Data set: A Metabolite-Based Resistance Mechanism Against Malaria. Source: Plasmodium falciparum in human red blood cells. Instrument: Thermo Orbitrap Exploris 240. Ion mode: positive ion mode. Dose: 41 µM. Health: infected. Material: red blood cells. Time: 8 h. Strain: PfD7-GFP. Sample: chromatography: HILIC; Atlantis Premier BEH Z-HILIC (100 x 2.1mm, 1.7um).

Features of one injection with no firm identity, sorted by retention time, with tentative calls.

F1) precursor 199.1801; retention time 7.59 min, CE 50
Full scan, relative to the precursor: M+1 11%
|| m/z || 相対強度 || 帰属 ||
|| 62.705 || 27.1 ||  ||
|| 74.096 || 100.0 || C4H12N+ ||
|| 140.982 || 29.2 ||  ||
Which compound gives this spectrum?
C11H23N2O+; most likely C11H22N2O as [M+H]+. No structure assigned. This scan alone may not settle the call.
Possible structures for C11H22N2O [M+H]+ (probability): 23% 3-cyclohexyl-1,1-diethylurea, CCN(CC)C(=O)NC1CCCCC1; 77% not listed

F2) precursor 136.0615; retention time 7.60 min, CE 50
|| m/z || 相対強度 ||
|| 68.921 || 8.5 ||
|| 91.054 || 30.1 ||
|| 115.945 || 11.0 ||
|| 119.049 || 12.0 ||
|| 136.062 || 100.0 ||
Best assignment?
Ion formula probably C5H6N5+.

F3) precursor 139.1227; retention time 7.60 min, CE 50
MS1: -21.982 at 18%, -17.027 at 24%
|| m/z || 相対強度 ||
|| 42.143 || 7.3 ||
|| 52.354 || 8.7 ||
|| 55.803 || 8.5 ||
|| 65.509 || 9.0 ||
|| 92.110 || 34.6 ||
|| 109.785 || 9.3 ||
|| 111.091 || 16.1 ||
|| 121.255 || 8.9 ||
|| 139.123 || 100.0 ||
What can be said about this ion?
Composition C8H15N2+; not identified further. This scan alone may not settle the call.

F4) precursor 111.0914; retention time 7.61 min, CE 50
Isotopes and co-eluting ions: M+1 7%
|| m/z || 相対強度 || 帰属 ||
|| 46.181 || 1.8 ||  ||
|| 70.065 || 19.4 || C4H8N+ ||
|| 111.091 || 100.0 || C6H11N2+ precursor ||
What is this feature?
Composition C6H11N2+; not identified further. This scan alone may not settle the call.

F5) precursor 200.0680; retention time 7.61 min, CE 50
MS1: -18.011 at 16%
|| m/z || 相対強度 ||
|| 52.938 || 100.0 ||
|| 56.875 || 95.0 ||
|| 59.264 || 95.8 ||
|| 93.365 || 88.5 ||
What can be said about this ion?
Composition C7H15KNO3+; not identified further. This ion alone may not settle the call. Much of the strong signal is not assigned to this ion.

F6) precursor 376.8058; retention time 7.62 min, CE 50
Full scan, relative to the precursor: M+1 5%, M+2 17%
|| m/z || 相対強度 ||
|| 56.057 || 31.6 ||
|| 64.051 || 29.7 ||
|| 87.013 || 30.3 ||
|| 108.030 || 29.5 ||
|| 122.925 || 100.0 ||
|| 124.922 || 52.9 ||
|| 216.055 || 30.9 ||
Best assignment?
Reads as inorganic or metal-containing ion. This scan alone may not settle the call.

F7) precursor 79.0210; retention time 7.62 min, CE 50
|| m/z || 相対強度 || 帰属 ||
|| 44.824 || 5.9 ||  ||
|| 54.384 || 6.7 ||  ||
|| 61.011 || 10.7 || C2H5S+ ||
|| 61.043 || 5.8 ||  ||
|| 63.998 || 21.6 ||  ||
|| 67.170 || 6.5 ||  ||
|| 79.021 || 100.0 || C2H7OS+ precursor ||
Annotation?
C2H7OS+; most likely C2H6OS as [M+H]+. No structure assigned.
Possible structures for C2H6OS [M+H]+ (probability): 43% Dimethyl sulfoxide, C[S+](C)[O-]; 6% 2-Mercaptoethanol, OCCS; 5% 1-sulfanylethanol, CC(O)S; 46% not listed

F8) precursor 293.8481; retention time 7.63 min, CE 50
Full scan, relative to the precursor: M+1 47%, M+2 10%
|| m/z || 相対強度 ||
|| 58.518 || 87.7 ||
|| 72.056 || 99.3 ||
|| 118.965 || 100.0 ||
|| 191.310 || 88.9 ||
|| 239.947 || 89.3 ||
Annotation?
Reads as inorganic or metal-containing ion. This scan alone may not settle the call.

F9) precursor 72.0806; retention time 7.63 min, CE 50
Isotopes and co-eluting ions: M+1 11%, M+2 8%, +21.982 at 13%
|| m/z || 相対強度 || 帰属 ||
|| 47.758 || 14.6 ||  ||
|| 55.054 || 42.0 || C4H7+ ||
|| 66.937 || 15.4 ||  ||
|| 72.081 || 100.0 || C4H10N+ precursor ||
What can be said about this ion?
Composition C4H10N+; not identified further. This scan alone may not settle the call.

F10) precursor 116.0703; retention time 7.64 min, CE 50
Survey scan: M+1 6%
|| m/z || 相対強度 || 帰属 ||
|| 46.165 || 4.2 ||  ||
|| 70.065 || 100.0 || C4H8N+ ||
|| 116.071 || 26.4 || C5H10NO2+ precursor ||
What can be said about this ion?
C5H10NO2+; most likely C5H9NO2 as [M+H]+. No structure assigned. Class: Carboxylic acids and derivatives. This scan alone may not settle the call.
Possible structures for C5H9NO2 [M+H]+ (probability): 33% Proline, O=C(O)C1CCCN1; 67% not listed

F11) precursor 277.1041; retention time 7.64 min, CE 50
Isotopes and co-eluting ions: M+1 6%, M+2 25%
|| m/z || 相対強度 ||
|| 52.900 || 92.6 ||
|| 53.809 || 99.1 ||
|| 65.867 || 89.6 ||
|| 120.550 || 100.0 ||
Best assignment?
Ion formula probably C10H22KO6+. This ion alone may not settle the call. Much of the strong signal is not assigned to this ion.

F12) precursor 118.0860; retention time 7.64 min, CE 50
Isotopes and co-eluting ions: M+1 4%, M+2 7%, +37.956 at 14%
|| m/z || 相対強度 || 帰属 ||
|| 55.054 || 17.6 || C4H7+ ||
|| 64.170 || 4.7 ||  ||
|| 68.477 || 4.5 ||  ||
|| 72.081 || 100.0 || C4H10N+ ||
|| 89.530 || 4.3 ||  ||
|| 91.525 || 4.1 ||  ||
|| 118.087 || 15.3 || C5H12NO2+ precursor ||
What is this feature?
Composition C5H12NO2+; not identified further.

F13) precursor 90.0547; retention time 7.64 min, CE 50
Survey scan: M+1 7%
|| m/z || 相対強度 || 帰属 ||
|| 44.049 || 100.0 || C2H6N+ ||
|| 63.547 || 11.1 ||  ||
|| 72.081 || 20.9 ||  ||
|| 78.356 || 10.0 ||  ||
|| 90.055 || 12.5 || C3H8NO2+ precursor ||
Best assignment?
Tentatively Alanine, CC(N)C(=O)O (C3H7NO2, [M+H]+). Class: Carboxylic acids and derivatives.
Possible structures for C3H7NO2 [M+H]+ (probability): 51% Alanine, CC(N)C(=O)O; 13% Sarcosine, CNCC(=O)O; 36% not listed

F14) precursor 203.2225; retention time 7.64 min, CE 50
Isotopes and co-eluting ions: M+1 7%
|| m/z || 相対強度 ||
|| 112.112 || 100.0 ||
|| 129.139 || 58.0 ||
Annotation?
Composition C10H27N4+; not identified further. Much of the strong signal is not assigned to this ion.

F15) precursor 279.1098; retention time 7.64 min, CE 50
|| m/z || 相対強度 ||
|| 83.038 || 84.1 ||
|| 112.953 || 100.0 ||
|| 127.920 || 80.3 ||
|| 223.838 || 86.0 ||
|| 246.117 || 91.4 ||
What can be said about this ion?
Ion formula probably C12H20KN2O3+. This ion alone may not settle the call. Much of the strong signal is not assigned to this ion.

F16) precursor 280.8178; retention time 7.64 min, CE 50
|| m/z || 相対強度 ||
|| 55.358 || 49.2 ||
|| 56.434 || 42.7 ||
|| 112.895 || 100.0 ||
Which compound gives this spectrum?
Reads as inorganic or metal-containing ion. This scan alone may not settle the call.

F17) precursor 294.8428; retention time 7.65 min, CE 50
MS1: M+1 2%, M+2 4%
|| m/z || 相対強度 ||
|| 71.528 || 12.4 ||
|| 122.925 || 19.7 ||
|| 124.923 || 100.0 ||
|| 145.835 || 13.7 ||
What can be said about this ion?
Reads as inorganic or metal-containing ion.

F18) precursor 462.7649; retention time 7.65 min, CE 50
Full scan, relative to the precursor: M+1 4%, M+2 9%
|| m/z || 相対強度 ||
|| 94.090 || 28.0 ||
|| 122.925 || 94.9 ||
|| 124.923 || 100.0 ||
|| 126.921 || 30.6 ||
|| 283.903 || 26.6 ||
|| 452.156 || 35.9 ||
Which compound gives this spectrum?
Reads as inorganic or metal-containing ion.

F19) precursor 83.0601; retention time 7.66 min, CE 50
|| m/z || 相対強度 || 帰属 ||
|| 42.034 || 100.0 || C2H4N+ ||
|| 51.128 || 4.2 ||  ||
|| 83.060 || 8.3 || C4H7N2+ precursor ||
Identity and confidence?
Composition C4H7N2+; not identified further. This scan alone may not settle the call.
